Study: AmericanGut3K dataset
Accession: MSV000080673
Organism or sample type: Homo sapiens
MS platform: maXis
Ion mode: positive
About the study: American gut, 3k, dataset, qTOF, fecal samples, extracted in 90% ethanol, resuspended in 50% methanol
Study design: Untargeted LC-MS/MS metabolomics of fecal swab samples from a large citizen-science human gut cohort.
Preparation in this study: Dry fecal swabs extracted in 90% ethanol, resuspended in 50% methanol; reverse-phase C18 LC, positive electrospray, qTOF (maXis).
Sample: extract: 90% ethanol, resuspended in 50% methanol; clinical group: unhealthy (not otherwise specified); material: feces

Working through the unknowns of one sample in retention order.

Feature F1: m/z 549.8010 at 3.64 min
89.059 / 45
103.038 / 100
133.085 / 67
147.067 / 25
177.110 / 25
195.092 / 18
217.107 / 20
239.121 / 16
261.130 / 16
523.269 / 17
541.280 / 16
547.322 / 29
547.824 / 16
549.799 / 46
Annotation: Low-mass fragments fit 103.038 C4H7O3+, 89.059 C4H9O2+. Possible markers: 89.059 (polyethylene glycol unit). No formula scored well. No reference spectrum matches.

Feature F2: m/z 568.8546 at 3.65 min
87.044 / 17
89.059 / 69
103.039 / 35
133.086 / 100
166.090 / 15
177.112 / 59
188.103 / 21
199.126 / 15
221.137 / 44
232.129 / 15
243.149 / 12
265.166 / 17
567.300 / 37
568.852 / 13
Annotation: Low-mass fragments fit 133.086 C6H13O3+, 103.039 C4H7O3+, 89.059 C4H9O2+, 87.044 C4H7O2+. Possible markers: 133.086 (polyethylene glycol unit), 89.059 (polyethylene glycol unit). No formula scored well. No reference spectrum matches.

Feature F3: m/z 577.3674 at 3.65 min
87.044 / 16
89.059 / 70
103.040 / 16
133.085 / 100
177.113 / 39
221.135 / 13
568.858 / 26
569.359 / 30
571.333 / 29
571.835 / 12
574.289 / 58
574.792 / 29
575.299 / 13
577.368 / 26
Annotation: Low-mass fragments fit 89.059 C4H9O2+, 87.044 C4H7O2+. Possible markers: 89.059 (polyethylene glycol unit). No formula scored well. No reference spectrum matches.

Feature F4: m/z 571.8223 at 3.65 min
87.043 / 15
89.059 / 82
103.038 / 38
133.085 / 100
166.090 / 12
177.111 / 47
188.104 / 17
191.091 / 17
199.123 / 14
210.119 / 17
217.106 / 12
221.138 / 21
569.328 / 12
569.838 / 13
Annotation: Low-mass fragments fit 103.038 C4H7O3+, 89.059 C4H9O2+. Possible markers: 89.059 (polyethylene glycol unit). No formula scored well. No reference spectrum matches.

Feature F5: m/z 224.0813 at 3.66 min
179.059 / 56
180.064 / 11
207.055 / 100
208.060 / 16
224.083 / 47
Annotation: Likely phenazine-1-carboxamide, NC(=O)c1cccc2nc3ccccc3nc12 (C13H9N3O, [M+H]+). Class: Diazanaphthalenes. A better scan would help confirm this.
Assigned peaks: 224.083 = C13H10N3O+ precursor; 207.055 = C13H7N2O+; 179.059 = C12H7N2+
Possible structures for C13H9N3O [M+H]+ (probability): phenazine-1-carboxamide, NC(=O)c1cccc2nc3ccccc3nc12 0.84; not listed 0.16

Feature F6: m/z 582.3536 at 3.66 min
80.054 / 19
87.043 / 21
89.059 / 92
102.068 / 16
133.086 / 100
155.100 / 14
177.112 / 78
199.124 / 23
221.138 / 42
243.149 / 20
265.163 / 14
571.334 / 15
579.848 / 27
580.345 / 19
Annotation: Low-mass fragments fit 89.059 C4H9O2+, 87.043 C4H7O2+. Possible markers: 89.059 (polyethylene glycol unit). Ranked ion formulas (unconfirmed): C31H53NO7P+ (score 0.13, explains 65%). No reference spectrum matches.

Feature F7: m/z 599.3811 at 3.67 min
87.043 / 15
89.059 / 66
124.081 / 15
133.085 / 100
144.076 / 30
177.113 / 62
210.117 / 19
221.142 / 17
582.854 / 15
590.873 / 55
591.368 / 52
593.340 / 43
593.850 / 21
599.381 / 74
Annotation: Low-mass fragments fit 89.059 C4H9O2+, 87.043 C4H7O2+. Possible markers: 89.059 (polyethylene glycol unit). No formula scored well. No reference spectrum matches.

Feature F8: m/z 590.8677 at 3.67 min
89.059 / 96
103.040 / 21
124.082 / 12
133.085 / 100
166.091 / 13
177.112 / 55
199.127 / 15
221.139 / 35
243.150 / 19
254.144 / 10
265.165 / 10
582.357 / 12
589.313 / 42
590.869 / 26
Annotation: Low-mass fragments fit 89.059 C4H9O2+. Possible markers: 89.059 (polyethylene glycol unit). No formula scored well. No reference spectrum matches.

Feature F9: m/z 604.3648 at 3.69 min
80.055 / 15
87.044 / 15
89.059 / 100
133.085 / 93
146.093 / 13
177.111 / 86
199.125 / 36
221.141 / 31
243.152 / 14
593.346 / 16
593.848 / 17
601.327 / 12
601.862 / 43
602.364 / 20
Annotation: Best ion formula, uncertain: C30H54NO11+. A better scan would help confirm this.
Assigned peaks: 221.141 = C13H19NO2+•; 133.085 = C6H13O3+; 89.059 = C4H9O2+; 87.044 = C4H7O2+

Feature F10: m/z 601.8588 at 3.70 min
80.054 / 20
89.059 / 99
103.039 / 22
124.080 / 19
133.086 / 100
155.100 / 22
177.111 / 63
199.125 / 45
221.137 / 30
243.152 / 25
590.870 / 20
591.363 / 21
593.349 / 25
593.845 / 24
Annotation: Low-mass fragments fit 103.039 C4H7O3+, 89.059 C4H9O2+. Possible markers: 89.059 (polyethylene glycol unit). No formula scored well. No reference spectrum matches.

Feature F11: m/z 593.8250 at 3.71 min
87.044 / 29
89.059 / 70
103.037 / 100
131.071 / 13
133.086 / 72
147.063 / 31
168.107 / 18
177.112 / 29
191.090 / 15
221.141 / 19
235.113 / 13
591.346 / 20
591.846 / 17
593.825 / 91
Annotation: Low-mass fragments fit 133.086 C6H13O3+, 131.071 C6H11O3+, 89.059 C4H9O2+, 87.044 C4H7O2+. Possible markers: 133.086 (polyethylene glycol unit), 89.059 (polyethylene glycol unit). No formula scored well. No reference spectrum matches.

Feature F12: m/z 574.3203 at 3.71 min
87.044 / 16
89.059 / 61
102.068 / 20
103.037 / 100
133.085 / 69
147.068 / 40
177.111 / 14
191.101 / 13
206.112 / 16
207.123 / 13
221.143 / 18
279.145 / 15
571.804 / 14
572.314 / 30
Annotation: Best ion formula, uncertain: C28H48NO11+. This spectrum alone may not be enough to confirm it.

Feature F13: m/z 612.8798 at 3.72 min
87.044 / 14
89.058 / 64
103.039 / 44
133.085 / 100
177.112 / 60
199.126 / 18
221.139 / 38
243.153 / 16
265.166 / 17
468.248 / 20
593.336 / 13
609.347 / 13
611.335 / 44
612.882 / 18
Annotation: Low-mass fragments fit 103.039 C4H7O3+, 89.058 C4H9O2+, 87.044 C4H7O2+. Possible markers: 89.058 (polyethylene glycol unit). No formula scored well. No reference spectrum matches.

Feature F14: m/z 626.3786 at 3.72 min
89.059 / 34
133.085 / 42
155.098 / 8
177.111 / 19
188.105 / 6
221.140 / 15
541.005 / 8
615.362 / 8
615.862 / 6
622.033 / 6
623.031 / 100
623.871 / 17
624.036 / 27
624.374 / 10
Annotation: Low-mass fragments fit 89.059 C4H9O2+. Possible markers: 89.059 (polyethylene glycol unit). No formula scored well. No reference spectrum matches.

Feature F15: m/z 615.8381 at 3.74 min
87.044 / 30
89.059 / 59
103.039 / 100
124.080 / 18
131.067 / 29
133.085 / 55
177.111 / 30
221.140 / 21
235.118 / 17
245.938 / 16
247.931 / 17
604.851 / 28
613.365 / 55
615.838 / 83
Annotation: Low-mass fragments fit 103.039 C4H7O3+, 89.059 C4H9O2+, 87.044 C4H7O2+. Possible markers: 89.059 (polyethylene glycol unit). No formula scored well. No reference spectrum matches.

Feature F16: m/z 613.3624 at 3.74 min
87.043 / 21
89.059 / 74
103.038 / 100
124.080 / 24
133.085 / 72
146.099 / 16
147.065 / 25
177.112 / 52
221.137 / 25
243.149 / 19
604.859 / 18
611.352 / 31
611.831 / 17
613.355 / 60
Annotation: Low-mass fragments fit 103.038 C4H7O3+, 89.059 C4H9O2+, 87.043 C4H7O2+. Possible markers: 89.059 (polyethylene glycol unit). No formula scored well. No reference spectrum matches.

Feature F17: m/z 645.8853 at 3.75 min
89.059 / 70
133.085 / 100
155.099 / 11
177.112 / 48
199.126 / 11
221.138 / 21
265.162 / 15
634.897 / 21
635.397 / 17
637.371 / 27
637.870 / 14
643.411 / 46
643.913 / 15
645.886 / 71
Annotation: Low-mass fragments fit 89.059 C4H9O2+. Possible markers: 89.059 (polyethylene glycol unit). No formula scored well. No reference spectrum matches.

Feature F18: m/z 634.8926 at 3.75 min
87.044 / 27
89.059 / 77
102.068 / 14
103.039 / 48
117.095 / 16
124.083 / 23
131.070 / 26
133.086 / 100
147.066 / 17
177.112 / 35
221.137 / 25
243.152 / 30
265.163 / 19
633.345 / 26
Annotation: Low-mass fragments fit 103.039 C4H7O3+, 89.059 C4H9O2+, 87.044 C4H7O2+. Possible markers: 89.059 (polyethylene glycol unit). No formula scored well. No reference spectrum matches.

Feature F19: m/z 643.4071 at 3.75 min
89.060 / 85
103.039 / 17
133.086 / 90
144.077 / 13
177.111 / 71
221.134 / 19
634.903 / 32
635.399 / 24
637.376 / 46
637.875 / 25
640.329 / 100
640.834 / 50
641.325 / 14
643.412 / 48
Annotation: Low-mass fragments fit 133.086 C6H13O3+, 103.039 C4H7O3+, 89.060 C4H9O2+. Possible markers: 133.086 (polyethylene glycol unit), 89.060 (polyethylene glycol unit). No formula scored well. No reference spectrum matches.

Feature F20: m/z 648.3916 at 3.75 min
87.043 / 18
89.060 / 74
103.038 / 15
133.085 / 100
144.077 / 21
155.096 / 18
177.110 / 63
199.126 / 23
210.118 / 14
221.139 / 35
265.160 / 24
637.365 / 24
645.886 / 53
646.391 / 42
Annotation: Best ion formula, uncertain: C32H58NO12+. A better scan would help confirm this.

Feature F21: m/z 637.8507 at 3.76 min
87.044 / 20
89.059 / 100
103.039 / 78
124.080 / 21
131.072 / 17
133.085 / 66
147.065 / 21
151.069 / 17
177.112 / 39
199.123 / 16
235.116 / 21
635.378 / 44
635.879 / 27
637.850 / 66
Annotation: Low-mass fragments fit 103.039 C4H7O3+, 89.059 C4H9O2+, 87.044 C4H7O2+. Possible markers: 89.059 (polyethylene glycol unit). No formula scored well. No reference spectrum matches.

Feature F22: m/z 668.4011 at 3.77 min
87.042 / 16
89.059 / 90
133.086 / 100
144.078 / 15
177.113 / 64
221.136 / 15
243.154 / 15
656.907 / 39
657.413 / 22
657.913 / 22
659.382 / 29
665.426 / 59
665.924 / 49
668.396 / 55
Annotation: Low-mass fragments fit 133.086 C6H13O3+, 89.059 C4H9O2+. Possible markers: 133.086 (polyethylene glycol unit), 89.059 (polyethylene glycol unit). No formula scored well. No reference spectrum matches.

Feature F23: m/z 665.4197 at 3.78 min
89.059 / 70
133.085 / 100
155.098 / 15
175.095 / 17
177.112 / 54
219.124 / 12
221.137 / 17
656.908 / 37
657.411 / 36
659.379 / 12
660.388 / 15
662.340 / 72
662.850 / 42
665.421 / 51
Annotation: Best ion formula, uncertain: C32H66KO11+. A better scan would help confirm this.
Assigned peaks: 665.421 = C32H66KO11+ precursor; 221.137 = C10H21O5+; 175.095 = C8H15O4+; 133.085 = C6H13O3+; 89.059 = C4H9O2+
Possible structures for C32H66O11 [M+K]+ (probability): CCCCCCCCCCCCOCCOCCOCCOCCOCCOCCOCCOCCOCCOCCO 0.24; not listed 0.76

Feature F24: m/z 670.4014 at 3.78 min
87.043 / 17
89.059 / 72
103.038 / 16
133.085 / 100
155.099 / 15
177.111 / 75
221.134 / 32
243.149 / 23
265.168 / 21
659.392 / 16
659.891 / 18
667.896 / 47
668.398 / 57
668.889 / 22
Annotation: Best ion formula, uncertain: C31H60NO14+. A better scan would help confirm this.
Assigned peaks: 265.168 = C15H23NO3+•; 133.085 = C6H13O3+; 103.038 = C4H7O3+; 89.059 = C4H9O2+; 87.043 = C4H7O2+

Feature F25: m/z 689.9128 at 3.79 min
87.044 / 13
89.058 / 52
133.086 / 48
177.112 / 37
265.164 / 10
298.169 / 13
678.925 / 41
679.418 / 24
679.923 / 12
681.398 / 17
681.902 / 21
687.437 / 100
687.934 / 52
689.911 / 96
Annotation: Low-mass fragments fit 89.058 C4H9O2+, 87.044 C4H7O2+. Possible markers: 89.058 (polyethylene glycol unit). No formula scored well. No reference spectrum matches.

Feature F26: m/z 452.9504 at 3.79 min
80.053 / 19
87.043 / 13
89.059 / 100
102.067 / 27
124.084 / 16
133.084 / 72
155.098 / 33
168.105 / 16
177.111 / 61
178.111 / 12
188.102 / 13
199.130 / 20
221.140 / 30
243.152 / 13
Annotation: Low-mass fragments fit 89.059 C4H9O2+. Possible markers: 89.059 (polyethylene glycol unit). Ranked ion formulas (unconfirmed): C12H17BrCl2KN4O3+ (score 0.20, explains 73%). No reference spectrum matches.

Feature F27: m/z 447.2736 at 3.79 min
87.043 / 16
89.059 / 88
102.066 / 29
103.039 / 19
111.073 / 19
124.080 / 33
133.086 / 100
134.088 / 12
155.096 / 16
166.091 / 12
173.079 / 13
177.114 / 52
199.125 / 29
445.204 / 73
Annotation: Low-mass fragments fit 103.039 C4H7O3+, 89.059 C4H9O2+, 87.043 C4H7O2+. Possible markers: 89.059 (polyethylene glycol unit). No formula scored well. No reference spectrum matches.

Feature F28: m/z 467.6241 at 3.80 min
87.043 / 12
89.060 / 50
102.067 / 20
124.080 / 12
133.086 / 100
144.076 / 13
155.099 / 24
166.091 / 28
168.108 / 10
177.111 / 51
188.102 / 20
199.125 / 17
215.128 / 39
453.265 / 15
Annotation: Low-mass fragments fit 144.076 C5H10N3O2+, 133.086 C6H13O3+, 89.060 C4H9O2+, 87.043 C4H7O2+. Possible markers: 133.086 (polyethylene glycol unit), 89.060 (polyethylene glycol unit). No formula scored well. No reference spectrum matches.

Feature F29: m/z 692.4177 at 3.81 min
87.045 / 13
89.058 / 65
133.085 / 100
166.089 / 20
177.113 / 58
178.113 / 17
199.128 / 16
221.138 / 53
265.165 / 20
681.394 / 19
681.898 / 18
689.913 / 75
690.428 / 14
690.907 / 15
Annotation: Best ion formula, uncertain: C34H62NO13+. A better scan would help confirm this.
